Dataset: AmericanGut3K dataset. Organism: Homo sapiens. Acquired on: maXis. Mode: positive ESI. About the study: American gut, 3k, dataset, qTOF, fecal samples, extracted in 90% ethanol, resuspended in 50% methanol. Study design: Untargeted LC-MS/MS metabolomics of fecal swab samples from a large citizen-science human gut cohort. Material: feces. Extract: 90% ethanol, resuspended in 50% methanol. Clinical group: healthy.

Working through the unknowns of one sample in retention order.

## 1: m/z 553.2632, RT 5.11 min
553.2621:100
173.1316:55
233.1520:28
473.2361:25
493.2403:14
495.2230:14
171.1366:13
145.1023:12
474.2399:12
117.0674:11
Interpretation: Likely formula C26H42O11 ([M+Na]+, ion C26H42NaO11+). (p = 0.82).
Peak formulas, by exact mass: 171.1366 C10H19O2+; 173.1316 C13H17+; 233.1520 C15H21O2+; 553.2621 C26H42NaO11+ precursor

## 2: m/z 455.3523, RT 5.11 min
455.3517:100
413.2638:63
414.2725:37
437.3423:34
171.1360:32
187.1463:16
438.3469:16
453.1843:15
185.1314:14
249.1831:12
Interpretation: Ion formula probably C30H47O3+.

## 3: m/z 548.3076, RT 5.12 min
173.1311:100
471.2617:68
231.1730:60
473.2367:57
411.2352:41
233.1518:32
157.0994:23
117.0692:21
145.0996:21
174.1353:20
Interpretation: Ion formula probably C26H46NO11+. This ion alone may not settle the call. (p = 0.71).
Peak formulas, by exact mass: 117.0692 C9H9+; 145.0996 C11H13+; 173.1311 C13H17+; 231.1730 C16H23O+; 233.1518 C15H21O2+; 411.2352 C22H35O7+; 473.2367 C23H37O10+ loss of C3H9NO

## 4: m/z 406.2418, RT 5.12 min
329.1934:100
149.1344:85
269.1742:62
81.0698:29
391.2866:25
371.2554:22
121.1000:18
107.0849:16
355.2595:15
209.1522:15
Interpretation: Ion formula probably C19H36NO8+. (p = 0.57).
Candidates for C19H32O8 [M+NH4]+, with the chance of each: Rehmaionoside C, CC(=O)C=CC1(O)C(C)(C)CCCC1(C)OC1OC(CO)C(O)C(O)C1O (0.10); Dihydroroseoside, CC(C=CC1(O)C(C)CC(=O)CC1(C)C)OC1OC(CO)C(O)C(O)C1O (0.03); not listed (0.87)
Peak formulas, by exact mass: 81.0698 C6H9+; 107.0849 C8H11+; 121.1000 C9H13+; 209.1522 C13H21O2+; 269.1742 C15H25O4+; 329.1934 C17H29O6+ loss of C2H7NO2

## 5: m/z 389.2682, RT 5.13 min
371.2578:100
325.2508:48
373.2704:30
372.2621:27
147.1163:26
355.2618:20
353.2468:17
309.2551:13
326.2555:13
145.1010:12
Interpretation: [M+H]+ of C24H36O4; a weak lead is 3,12-Diketocholanic acid, CC(CCC(=O)O)C1CCC2C3CCC4CC(=O)CCC4(C)C3CC(=O)C12C or something close to it. Class: Steroids and steroid derivatives. (p = 0.51).
Candidates for C24H36O4 [M+H]+, with the chance of each: 3,12-Diketocholanic acid, CC(CCC(=O)O)C1CCC2C3CCC4CC(=O)CCC4(C)C3CC(=O)C12C (0.32); 7,12-Dioxo-5beta-cholan-24-oic acid, CC(CCC(=O)O)C1CCC2C3C(=O)CC4CCCCC4(C)C3CC(=O)C12C (0.05); not listed (0.63)
Peak formulas, by exact mass: 145.1010 C11H13+; 147.1163 C11H15+; 309.2551 C23H33+ loss of CH4O4; 325.2508 C23H33O+ loss of CH2O2 + H2O; 353.2468 C24H33O2+ loss of 2 H2O; 371.2578 C24H35O3+ loss of H2O

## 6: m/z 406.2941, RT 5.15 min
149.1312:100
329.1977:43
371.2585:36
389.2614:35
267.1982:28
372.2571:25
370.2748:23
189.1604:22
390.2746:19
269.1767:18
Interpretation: Ion formula C24H40NO4+; adduct and structure open. This scan alone may not settle the call. (p = 0.97).
Peak formulas, by exact mass: 149.1312 C11H17+; 370.2748 C24H36NO2+ loss of 2 H2O; 371.2585 C24H35O3+ loss of H2O + NH3; 390.2746 C24H38O4+•

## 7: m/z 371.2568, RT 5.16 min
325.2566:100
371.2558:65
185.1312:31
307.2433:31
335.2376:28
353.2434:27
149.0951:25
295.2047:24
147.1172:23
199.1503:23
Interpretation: Ion formula C24H35O3+; adduct and structure open.

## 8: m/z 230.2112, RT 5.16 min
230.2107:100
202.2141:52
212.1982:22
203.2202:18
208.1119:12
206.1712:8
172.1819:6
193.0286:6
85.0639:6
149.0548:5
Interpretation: Ion formula C13H28NO2+; adduct and structure open. This scan alone may not settle the call.

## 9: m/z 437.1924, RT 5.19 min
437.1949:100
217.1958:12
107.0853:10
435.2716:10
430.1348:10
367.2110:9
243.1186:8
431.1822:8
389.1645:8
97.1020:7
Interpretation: Ion formula probably C24H30NaO6+. This scan alone may not settle the call.

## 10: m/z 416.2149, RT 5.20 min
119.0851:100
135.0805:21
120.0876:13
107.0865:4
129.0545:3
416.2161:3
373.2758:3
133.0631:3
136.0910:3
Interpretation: Fragments with one fitting formula: 135.0805 C9H11O+, 119.0851 C9H11+. Formula: undetermined. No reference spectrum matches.

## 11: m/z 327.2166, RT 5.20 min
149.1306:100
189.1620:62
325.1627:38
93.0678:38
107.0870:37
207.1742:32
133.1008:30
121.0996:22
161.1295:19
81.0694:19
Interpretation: Ion formula probably C18H31O5+. This scan alone may not settle the call.

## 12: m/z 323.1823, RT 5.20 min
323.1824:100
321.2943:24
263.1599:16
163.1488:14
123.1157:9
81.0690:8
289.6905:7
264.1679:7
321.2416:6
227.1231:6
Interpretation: Ion formula probably C16H28NaO5+. This scan alone may not settle the call.

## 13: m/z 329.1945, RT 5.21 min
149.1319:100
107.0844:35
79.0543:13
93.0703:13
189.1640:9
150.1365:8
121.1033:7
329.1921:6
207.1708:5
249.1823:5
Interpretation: Likely formula C17H28O6 ([M+H]+, ion C17H29O6+). Class: Carboxylic acids and derivatives. (p = 0.86).
Peak formulas, by exact mass: 79.0543 C6H7+; 93.0703 C7H9+; 107.0844 C8H11+; 149.1319 C11H17+; 189.1640 C14H21+; 249.1823 C16H25O2+ loss of CH4O4; 329.1921 C17H29O6+ precursor

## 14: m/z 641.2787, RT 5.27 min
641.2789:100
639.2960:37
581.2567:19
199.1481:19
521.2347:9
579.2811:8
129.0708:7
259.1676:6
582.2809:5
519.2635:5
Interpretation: Precursor loses C2H4O2 to 581.2567. Formula: undetermined. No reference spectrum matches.

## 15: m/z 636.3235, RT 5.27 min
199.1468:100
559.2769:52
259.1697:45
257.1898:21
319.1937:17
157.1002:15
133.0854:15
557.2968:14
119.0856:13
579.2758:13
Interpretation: Fragments with one fitting formula: 157.1002 C12H13+, 119.0856 C9H11+. Formula: undetermined. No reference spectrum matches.

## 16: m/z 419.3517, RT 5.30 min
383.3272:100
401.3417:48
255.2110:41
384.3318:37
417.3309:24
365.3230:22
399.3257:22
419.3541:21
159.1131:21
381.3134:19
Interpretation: Ion formula C27H47O3+; adduct and structure open. This scan alone may not settle the call. Much of the strong signal is not assigned to this ion.

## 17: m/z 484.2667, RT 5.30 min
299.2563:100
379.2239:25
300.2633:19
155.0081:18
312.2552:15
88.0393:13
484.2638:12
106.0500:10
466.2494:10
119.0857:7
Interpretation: A weak lead: LPS 15:0, C21H42NO9P, [M+H]+. (p = 0.52).
Peak formulas, by exact mass: 88.0393 C3H6NO2+; 106.0500 C3H8NO3+; 119.0857 C9H11+; 299.2563 C18H35O3+; 379.2239 C18H36O6P+; 484.2638 C21H43NO9P+ precursor

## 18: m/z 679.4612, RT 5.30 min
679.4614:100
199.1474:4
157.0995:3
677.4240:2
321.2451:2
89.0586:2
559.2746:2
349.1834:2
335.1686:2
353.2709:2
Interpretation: Ion formula probably C33H68NaO12+. This ion alone may not settle the call.

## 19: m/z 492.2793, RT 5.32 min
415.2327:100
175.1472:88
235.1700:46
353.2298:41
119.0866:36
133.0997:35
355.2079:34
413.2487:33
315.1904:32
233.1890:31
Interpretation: Likely formula C23H38O10 ([M+NH4]+, ion C23H42NO10+). (p = 0.90).
Peak formulas, by exact mass: 133.0997 C10H13+; 175.1472 C13H19+; 233.1890 C16H25O+; 353.2298 C20H33O5+; 355.2079 C19H31O6+; 415.2327 C21H35O8+ loss of C2H7NO2

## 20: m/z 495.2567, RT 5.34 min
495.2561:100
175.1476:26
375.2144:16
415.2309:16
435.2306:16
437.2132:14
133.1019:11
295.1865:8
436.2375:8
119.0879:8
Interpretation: Ion formula probably C24H40NaO9+. This scan alone may not settle the call. (p = 0.80).
Peak formulas, by exact mass: 175.1476 C13H19+; 295.1865 C15H28NaO4+; 435.2306 C22H36NaO7+ loss of C2H4O2; 495.2561 C24H40NaO9+ precursor

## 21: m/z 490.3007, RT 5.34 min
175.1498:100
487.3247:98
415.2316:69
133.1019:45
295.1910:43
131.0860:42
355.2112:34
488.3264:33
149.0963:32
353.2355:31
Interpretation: Ion formula C24H44NO9+; adduct and structure open.

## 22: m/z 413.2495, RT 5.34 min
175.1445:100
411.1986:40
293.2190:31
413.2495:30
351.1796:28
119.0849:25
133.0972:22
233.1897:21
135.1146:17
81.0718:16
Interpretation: Ion formula probably C22H37O7+. This scan alone may not settle the call. Much of the strong signal is not assigned to this ion.

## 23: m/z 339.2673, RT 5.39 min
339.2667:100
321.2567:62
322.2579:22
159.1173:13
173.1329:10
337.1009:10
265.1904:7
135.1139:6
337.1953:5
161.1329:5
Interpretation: Ion formula probably C24H35O+. (p = 0.81).
Peak formulas, by exact mass: 173.1329 C13H17+; 321.2567 C24H33+ loss of H2O; 339.2667 C24H35O+ precursor

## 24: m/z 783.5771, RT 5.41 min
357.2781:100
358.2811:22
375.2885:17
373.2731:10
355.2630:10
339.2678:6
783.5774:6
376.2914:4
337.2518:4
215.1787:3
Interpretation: [M+H]+ of C48H78O8; a weak lead is CC(CCC(=O)O)C1CCC2C3C(O)CC4CC(OC(=O)CCC(C)C5CCC6C7C(O)CC8CC(O)CCC8(C)C7CC(O)C56C)CCC4(C)C3CCC12C or something close to it. (p = 0.52).
Candidates for C48H78O8 [M+H]+, with the chance of each: CC(CCC(=O)O)C1CCC2C3C(O)CC4CC(OC(=O)CCC(C)C5CCC6C7C(O)CC8CC(O)CCC8(C)C7CC(O)C56C)CCC4(C)C3CCC12C (0.38); CC(CCC(=O)OC1CCC2(C)C(C1)CC(O)C1C2CC(O)C2(C)C(C(C)CCC(=O)O)CCC12)C1CCC2C3CCC4CC(O)CCC4(C)C3CC(O)C12C (0.10); CC(CCC(=O)OC1CCC2(C)C(C1)CC(O)C1C2CC(O)C2(C)C(C(C)CCC(=O)O)CCC12)C1CCC2C3C(O)CC4CC(O)CCC4(C)C3CCC12C (0.07); not listed (0.45)
Peak formulas, by exact mass: 339.2678 C24H35O+; 355.2630 C24H35O2+; 357.2781 C24H37O2+; 373.2731 C24H37O3+; 375.2885 C24H39O3+; 783.5774 C48H79O8+ precursor

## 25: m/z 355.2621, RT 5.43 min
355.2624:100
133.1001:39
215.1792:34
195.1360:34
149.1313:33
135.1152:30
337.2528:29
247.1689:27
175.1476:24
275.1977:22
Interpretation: Ion formula C24H35O2+; adduct and structure open. This scan alone may not settle the call. (p = 0.95).
Peak formulas, by exact mass: 133.1001 C10H13+; 135.1152 C10H15+; 149.1313 C11H17+; 175.1476 C13H19+; 195.1360 C12H19O2+; 215.1792 C16H23+; 247.1689 C16H23O2+; 275.1977 C18H27O2+ loss of C6H8; 337.2528 C24H33O+ loss of H2O; 355.2624 C24H35O2+ precursor

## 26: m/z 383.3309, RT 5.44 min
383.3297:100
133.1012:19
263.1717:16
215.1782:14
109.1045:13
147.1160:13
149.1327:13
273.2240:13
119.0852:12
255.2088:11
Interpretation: Ion formula probably C27H43O+.

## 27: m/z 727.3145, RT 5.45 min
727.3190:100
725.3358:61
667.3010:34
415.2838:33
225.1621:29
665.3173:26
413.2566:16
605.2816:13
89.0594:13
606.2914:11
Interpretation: Fragments with one fitting formula: 89.0594 C4H9O2+. Often a marker: 89.0594 (polyethylene glycol unit); isomers are possible. Formula: undetermined. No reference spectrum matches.

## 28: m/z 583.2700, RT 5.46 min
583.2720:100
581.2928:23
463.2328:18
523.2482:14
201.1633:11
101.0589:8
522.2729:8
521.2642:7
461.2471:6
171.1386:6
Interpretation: Ion formula probably C27H44NaO12+. This scan alone may not settle the call.

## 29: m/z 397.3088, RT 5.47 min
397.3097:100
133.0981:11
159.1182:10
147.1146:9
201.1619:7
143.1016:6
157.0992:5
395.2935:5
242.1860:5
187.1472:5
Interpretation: Ion formula probably C27H41O2+. This scan alone may not settle the call.

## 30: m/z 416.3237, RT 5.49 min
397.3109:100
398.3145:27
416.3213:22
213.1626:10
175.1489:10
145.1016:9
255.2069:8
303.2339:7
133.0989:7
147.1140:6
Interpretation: Fragments with one fitting formula: 145.1016 C11H13+. Formula: undetermined. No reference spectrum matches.

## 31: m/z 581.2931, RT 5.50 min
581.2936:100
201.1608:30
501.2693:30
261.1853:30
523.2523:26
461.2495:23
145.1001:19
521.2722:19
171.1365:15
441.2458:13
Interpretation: Ion formula probably C28H46NaO11+. (p = 0.52).
Peak formulas, by exact mass: 145.1001 C11H13+; 171.1365 C10H19O2+; 261.1853 C17H25O2+; 501.2693 C25H41O10+ loss of C3H5NaO; 581.2936 C28H46NaO11+ precursor

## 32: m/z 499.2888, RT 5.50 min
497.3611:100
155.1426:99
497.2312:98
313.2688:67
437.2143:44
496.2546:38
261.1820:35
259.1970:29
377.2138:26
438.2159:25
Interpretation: Formula: undetermined. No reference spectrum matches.

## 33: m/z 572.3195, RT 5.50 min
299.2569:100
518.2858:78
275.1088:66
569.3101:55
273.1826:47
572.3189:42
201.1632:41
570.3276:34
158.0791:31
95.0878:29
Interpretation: Precursor loses 3 H2O to 518.2858. Formula: undetermined. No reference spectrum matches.

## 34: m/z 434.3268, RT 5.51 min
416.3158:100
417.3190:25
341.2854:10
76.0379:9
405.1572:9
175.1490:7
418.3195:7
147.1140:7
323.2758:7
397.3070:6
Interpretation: Tentatively Glycolithocholic acid, CC(CCC(=O)NCC(=O)O)C1CCC2C3CCC4CC(O)CCC4(C)C3CCC12C (C26H43NO4, [M+H]+). This scan alone may not settle the call. (p = 0.53).
Candidates for C26H43NO4 [M+H]+, with the chance of each: Glycolithocholic acid, CC(CCC(=O)NCC(=O)O)C1CCC2C3CCC4CC(O)CCC4(C)C3CCC12C (0.53); not listed (0.47)
Peak formulas, by exact mass: 76.0379 C2H6NO2+; 416.3158 C26H42NO3+ loss of H2O
